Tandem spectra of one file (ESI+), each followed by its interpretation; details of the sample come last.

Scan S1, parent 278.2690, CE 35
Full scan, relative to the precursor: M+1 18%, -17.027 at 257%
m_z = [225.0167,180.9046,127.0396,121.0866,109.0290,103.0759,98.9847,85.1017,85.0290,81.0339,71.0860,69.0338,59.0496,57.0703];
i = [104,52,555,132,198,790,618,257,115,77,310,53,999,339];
annotation = ["","","","C5H13O3+","","C5H11O2+","","C6H13+","","","C5H11+","C4H5O+","C3H7O+","C4H9+"]
Interpretation: [M+NH4]+ of C15H32O3; a weak lead is 1-[2-(2-methoxyethoxy)ethoxy]decane, CCCCCCCCCCOCCOCCOC or something close to it. Eluted at 6.4 min.
Chance of each structure for C15H32O3 [M+NH4]+: 0.63 1-[2-(2-methoxyethoxy)ethoxy]decane, CCCCCCCCCCOCCOCCOC | 0.37 not listed

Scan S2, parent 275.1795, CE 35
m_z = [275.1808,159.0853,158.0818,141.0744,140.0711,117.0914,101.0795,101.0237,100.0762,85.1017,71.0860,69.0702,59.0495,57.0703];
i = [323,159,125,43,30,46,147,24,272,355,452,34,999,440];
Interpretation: C12H24N3O4+; most likely C12H23N3O4 as [M+H]+. No structure assigned. The selected precursor is its M+1 isotope peak. The spectrum may be mixed. Eluted at 6.4 min.

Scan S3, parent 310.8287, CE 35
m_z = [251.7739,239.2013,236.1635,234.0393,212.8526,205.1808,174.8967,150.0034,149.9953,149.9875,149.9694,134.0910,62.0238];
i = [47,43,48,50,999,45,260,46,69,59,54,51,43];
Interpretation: Reads as inorganic or metal-containing ion. Eluted at 6.4 min.

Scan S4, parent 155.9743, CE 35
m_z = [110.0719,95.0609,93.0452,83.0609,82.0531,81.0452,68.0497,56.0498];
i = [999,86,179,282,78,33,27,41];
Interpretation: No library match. Formula: undetermined. The spectrum may be mixed. Eluted at 6.4 min.

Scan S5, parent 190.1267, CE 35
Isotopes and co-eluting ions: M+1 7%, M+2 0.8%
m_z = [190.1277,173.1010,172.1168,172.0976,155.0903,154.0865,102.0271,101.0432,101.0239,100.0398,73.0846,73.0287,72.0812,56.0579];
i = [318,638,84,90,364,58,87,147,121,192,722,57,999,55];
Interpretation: The ion is C8H17N2O3+. The selected precursor is its M+1 isotope peak. Eluted at 6.4 min.

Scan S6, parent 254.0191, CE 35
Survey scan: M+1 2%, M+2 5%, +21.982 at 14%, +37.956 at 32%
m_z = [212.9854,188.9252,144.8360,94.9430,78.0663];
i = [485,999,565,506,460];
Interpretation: Tentative composition C5H14KNO6P+. Another ion of the same compound would help confirm this. Much of the strong signal is not assigned to this ion. Eluted at 6.4 min.

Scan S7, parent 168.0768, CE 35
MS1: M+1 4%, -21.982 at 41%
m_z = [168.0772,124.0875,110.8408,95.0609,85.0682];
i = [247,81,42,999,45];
annotation = ["C7H10N3O2+ (precursor)","C6H10N3+","","C5H7N2+",""]
Interpretation: [M+H]+ of C7H9N3O2, probably Spinacine, O=C(O)C1Cc2[nH]cnc2CN1. Eluted at 6.4 min.
Chance of each structure for C7H9N3O2 [M+H]+: 0.87 Spinacine, O=C(O)C1Cc2[nH]cnc2CN1 | 0.13 not listed

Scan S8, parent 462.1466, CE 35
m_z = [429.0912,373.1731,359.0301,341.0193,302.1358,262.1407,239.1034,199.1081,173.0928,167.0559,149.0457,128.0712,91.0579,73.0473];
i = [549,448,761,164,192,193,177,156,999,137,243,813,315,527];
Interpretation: Reads as siloxane background ion. The spectrum may be mixed. Eluted at 6.4 min.

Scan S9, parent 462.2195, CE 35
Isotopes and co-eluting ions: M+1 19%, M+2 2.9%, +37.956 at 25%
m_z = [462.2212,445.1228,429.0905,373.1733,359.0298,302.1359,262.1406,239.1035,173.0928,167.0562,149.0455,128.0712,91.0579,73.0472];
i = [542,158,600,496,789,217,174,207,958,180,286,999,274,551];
annotation = ["C18H32N5O9+ (precursor)","","","C15H25N4O7+","","C12H20N3O6+","C10H20N3O5+","C11H15N2O4+","C7H13N2O3+","","","C6H10NO2+","",""]
Interpretation: [M+H]+ of C18H31N5O9; a weak lead is Ala-gamma-Glu-meso-Dap-Ala, CC(N)C(=O)NC(CCC(=O)NC(CCCC(N)C(=O)O)C(=O)NC(C)C(=O)O)C(=O)O or something close to it. Eluted at 6.5 min.
Chance of each structure for C18H31N5O9 [M+H]+: 0.67 Ala-gamma-Glu-meso-Dap-Ala, CC(N)C(=O)NC(CCC(=O)NC(CCCC(N)C(=O)O)C(=O)NC(C)C(=O)O)C(=O)O | 0.33 not listed

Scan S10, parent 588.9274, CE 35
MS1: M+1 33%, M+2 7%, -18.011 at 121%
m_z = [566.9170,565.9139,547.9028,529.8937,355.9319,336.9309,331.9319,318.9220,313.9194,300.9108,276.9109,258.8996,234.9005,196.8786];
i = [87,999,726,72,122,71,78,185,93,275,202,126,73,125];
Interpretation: Reads as inorganic or metal-containing ion. Eluted at 6.5 min.

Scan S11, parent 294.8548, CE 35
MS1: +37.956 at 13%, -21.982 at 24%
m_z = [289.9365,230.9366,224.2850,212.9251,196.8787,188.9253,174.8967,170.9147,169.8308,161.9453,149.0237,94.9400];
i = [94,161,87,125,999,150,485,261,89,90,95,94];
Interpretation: Reads as inorganic or metal-containing ion. Eluted at 6.5 min.

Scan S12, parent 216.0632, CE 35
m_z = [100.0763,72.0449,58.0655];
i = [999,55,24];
annotation = ["C5H10NO+","C3H6NO+",""]
Interpretation: C5H15NO6P+; most likely C5H14NO6P as [M+H]+. No structure assigned. The spectrum may be mixed. Eluted at 6.5 min.
Chance of each structure for C5H14NO6P [M+H]+: 0.39 CC(NCCOP(=O)(O)O)C(O)O | 0.19 glycerol-3-phosphoethanolamine, NCCOP(=O)(O)OCC(O)CO | 0.03 glycerylphosphorylethanolamine, O=P(O)(O)N(CCO)CC(O)CO | 0.39 not listed

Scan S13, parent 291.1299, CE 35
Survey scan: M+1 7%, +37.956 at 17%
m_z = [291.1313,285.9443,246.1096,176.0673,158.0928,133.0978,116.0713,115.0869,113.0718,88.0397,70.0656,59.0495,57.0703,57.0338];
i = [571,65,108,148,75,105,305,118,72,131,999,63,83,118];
annotation = ["C10H19N4O6+ (precursor)","","C9H16N3O5+","C5H10N3O4+","C6H12N3O2+","C5H13N2O2+","C5H10NO2+","C5H11N2O+","C5H9N2O+","C3H6NO2+","C4H8N+","C3H7O+","C4H9+","C3H5O+"]
Interpretation: [M+H]+ of C10H18N4O6, probably Argininosuccinic acid, N=C(NCCCC(N)C(=O)O)NC(CC(=O)O)C(=O)O. Likely class: Carboxylic acids and derivatives. Eluted at 6.5 min.
Chance of each structure for C10H18N4O6 [M+H]+: 0.71 Argininosuccinic acid, N=C(NCCCC(N)C(=O)O)NC(CC(=O)O)C(=O)O | 0.29 not listed

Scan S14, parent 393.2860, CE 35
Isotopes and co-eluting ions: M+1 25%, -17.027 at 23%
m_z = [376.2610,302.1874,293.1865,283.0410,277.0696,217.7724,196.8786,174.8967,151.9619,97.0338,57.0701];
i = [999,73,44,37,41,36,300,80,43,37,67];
annotation = ["C21H34N3O3+","","C16H25N2O3+","","","","","","","","C4H9+"]
Interpretation: Tentative composition C21H37N4O3+. This scan alone may not settle the call. Eluted at 6.5 min.

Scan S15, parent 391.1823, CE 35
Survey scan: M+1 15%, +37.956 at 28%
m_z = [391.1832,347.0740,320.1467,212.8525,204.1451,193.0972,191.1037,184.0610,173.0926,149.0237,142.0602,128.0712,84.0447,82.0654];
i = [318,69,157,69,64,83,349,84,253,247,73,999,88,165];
annotation = ["C15H27N4O8+ (precursor)","","C12H22N3O7+","","","C10H13N2O2+","C7H15N2O4+","C8H10NO4+","C7H13N2O3+","C8H5O3+","","C6H10NO2+","C4H6NO+","C5H8N+"]
Interpretation: [M+H]+ of C15H26N4O8; a weak lead is alanyl-gamma-glutamyl-meso-diaminopimelic acid, CC(N)C(=O)NC(CCC(=O)NC(CCCC(N)C(=O)O)C(=O)O)C(=O)O or something close to it. Eluted at 6.5 min.
Chance of each structure for C15H26N4O8 [M+H]+: 0.61 alanyl-gamma-glutamyl-meso-diaminopimelic acid, CC(N)C(=O)NC(CCC(=O)NC(CCCC(N)C(=O)O)C(=O)O)C(=O)O | 0.39 not listed

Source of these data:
Sample origin: Vibrio cholerae
MS platform: Thermo Fusion Orbitrap
Study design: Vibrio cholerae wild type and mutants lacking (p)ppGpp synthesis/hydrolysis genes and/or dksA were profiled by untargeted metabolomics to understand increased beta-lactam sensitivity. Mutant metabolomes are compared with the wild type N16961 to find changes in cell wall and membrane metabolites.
Material: bacterial cells
Strain: N16961 background
Method: hilic pos
Sample: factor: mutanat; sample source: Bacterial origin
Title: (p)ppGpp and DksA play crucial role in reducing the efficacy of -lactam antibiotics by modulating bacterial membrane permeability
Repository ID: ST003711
